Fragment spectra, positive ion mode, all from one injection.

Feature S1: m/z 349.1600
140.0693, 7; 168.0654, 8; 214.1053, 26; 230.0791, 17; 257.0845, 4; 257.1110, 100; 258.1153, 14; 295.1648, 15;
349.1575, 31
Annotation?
Ion formula probably C14H25N2O8+. A better scan would help confirm this. Estimated probability 0.73. RT 0.5 min.
Peak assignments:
  349.1575 C14H25N2O8+ precursor
  230.0791 C10H14O6+•
  168.0654 C8H10NO3+

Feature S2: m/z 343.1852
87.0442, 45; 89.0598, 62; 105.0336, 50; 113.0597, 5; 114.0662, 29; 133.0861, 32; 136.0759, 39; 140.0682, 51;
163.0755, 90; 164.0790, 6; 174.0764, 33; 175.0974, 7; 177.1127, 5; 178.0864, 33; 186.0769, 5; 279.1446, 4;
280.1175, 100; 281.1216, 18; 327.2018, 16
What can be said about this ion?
Ion C16H27N2O6+, likely [M+NH4]+ of C16H23NO6; structure open. Estimated probability 0.74. RT 1.4 min.
Peak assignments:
  280.1175 C14H18NO5+
  186.0769 C8H12NO4+
  178.0864 C10H12NO2+
  177.1127 C8H17O4+
  175.0974 C8H15O4+
  174.0764 C7H12NO4+
  163.0755 C10H11O2+
  136.0759 C8H10NO+
  133.0861 C6H13O3+
  113.0597 C6H9O2+
  105.0336 C7H5O+
  89.0598 C4H9O2+
  87.0442 C4H7O2+

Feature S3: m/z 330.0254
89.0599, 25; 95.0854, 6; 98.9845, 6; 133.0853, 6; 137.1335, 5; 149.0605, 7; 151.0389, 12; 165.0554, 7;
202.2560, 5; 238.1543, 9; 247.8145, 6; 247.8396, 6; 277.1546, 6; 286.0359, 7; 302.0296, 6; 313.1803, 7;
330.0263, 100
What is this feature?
Losses from the precursor: CO to 302.0296, CO2 to 286.0359. Fragments with one fitting formula: 95.0854 C7H11+, 89.0599 C4H9O2+. Commonly read as 89.0599 (polyethylene glycol unit), though other structures fit. No confident formula. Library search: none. RT 1.2 min.

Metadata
Organism or sample type: Homo sapiens
Mass spectrometer: Q Exactive
Study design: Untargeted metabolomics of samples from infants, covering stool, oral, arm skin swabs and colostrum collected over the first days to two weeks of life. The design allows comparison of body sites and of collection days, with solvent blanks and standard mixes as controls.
This injection: time: day 2; material: feces; method: C18 reverse phase, positive ESI, Q Exactive; extract: ethanol-water (9:1)
MassIVE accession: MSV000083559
